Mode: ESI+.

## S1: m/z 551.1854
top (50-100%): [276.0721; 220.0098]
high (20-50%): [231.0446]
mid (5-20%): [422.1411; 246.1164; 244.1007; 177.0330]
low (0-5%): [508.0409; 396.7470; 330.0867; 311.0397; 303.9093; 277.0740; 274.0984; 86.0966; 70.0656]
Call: Tentative formulas, best first: C29H31N2O7S+ 0.14. Observed at 3.1 min.

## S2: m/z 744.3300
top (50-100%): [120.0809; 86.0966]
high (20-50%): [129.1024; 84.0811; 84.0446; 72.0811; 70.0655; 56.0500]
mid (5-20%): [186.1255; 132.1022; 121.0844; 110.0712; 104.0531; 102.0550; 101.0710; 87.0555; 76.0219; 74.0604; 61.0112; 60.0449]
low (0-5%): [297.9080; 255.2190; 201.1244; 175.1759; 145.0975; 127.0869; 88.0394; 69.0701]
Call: Small ions: 132.1022 C6H14NO2+, 129.1024 C6H13N2O+, 120.0809 C8H10N+, 110.0712 C5H8N3+, 102.0550 C4H8NO2+, 101.0710 C4H9N2O+, 87.0555 C3H7N2O+, 86.0966 C5H12N+, 84.0811 C5H10N+, 84.0446 C4H6NO+, 74.0604 C3H8NO+, 72.0811 C4H10N+, 70.0655 C4H8N+, 60.0449 C2H6NO+, 56.0500 C3H6N+. Often a marker: 120.0809 (phenylalanine immonium), 86.0966 (leucine or isoleucine immonium), 84.0811 (lysine or pipecolate immonium); isomers are possible. Observed at 4.0 min.

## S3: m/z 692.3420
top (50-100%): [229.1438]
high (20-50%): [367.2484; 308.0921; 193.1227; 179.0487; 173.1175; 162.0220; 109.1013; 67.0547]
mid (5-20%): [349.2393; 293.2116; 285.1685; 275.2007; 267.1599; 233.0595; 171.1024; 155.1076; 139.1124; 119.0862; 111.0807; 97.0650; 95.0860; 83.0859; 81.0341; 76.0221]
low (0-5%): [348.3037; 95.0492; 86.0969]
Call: Small ions: 173.1175 C9H17O3+, 139.1124 C9H15O+, 119.0862 C9H11+, 111.0807 C7H11O+, 109.1013 C8H13+, 97.0650 C6H9O+, 95.0860 C7H11+, 83.0859 C6H11+, 81.0341 C5H5O+, 67.0547 C5H7+. Observed at 4.1 min.

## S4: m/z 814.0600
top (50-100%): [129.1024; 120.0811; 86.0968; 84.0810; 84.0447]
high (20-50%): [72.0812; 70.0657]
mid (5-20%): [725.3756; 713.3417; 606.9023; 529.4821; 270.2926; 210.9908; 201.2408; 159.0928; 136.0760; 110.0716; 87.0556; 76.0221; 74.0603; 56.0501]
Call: Small ions: 136.0760 C8H10NO+, 129.1024 C6H13N2O+, 120.0811 C8H10N+, 110.0716 C5H8N3+, 87.0556 C3H7N2O+, 86.0968 C5H12N+, 84.0810 C5H10N+, 84.0447 C4H6NO+, 74.0603 C3H8NO+, 72.0812 C4H10N+, 70.0657 C4H8N+. Often a marker: 120.0811 (phenylalanine immonium), 86.0968 (leucine or isoleucine immonium), 84.0810 (lysine or pipecolate immonium); isomers are possible. Observed at 4.2 min.

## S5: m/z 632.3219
top (50-100%): [225.1489 [C13H21O3+]; 193.1225 [C12H17O2+]; 179.0486; 173.1175 [C9H17O3+]; 155.1067 [C9H15O2+]; 109.1013 [C8H13+]]
high (20-50%): [308.0912; 307.2266 [C19H31O3+]; 187.1331 [C10H19O3+]; 162.0221 [C5H8NO3S+]; 139.1118 [C9H15O+]; 81.0338 [C5H5O+]; 76.0219 [C2H6NS+]; 67.0546 [C5H7+]]
mid (5-20%): [293.2112 [C18H29O3+]; 275.2029; 233.0595; 175.1126 [C12H15O+]; 157.1017 [C12H13+]; 151.0758 [C9H11O2+]; 137.0968 [C9H13O+]; 130.0503 [C5H8NO3+]; 119.0857 [C9H11+]; 111.0808 [C7H11O+]; 95.0860 [C7H11+]; 95.0495 [C6H7O+]; 83.0858 [C6H11+]; 81.0704 [C6H9+]]
Call: Ion formula probably C29H50N3O10S+. Observed at 4.8 min.

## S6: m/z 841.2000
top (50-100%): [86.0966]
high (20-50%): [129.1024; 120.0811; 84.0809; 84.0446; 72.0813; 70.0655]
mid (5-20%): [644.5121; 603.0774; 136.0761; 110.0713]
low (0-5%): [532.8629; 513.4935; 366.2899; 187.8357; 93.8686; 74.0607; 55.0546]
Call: Small ions: 136.0761 C8H10NO+, 129.1024 C6H13N2O+, 120.0811 C8H10N+, 110.0713 C5H8N3+, 86.0966 C5H12N+, 84.0809 C5H10N+, 84.0446 C4H6NO+, 72.0813 C4H10N+, 70.0655 C4H8N+. Often a marker: 136.0761 (tyrosine immonium), 120.0811 (phenylalanine immonium), 110.0713 (histidine immonium); isomers are possible. Observed at 5.0 min.

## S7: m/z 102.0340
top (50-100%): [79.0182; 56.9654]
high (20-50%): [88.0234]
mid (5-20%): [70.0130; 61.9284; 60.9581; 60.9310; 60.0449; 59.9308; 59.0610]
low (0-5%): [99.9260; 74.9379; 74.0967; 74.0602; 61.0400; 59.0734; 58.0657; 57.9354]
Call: Unknown. Observed at 7.3 min.

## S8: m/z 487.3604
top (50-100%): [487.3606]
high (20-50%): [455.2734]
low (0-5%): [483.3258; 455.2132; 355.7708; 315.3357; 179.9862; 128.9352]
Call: Composition C25H52NaO7+; not identified further. Another ion of the same compound would help confirm this. Observed at 7.4 min.

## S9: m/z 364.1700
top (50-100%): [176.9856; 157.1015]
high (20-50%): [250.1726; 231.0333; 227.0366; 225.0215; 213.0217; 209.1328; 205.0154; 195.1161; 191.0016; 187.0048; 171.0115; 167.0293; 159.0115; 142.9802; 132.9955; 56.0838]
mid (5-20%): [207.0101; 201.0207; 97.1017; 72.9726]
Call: Small ions: 157.1015 C12H13+, 97.1017 C7H13+. Observed at 7.9 min.

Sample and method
Species: Mus musculus
MS platform: Q Exactive
Preparation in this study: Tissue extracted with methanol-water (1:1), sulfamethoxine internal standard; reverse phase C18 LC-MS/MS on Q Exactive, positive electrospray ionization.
Material: bladder
Method: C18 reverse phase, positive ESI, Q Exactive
Extract: methanol-water (1:1)
Sex: female
Title: ABX 3D Mouse Plates 17-21
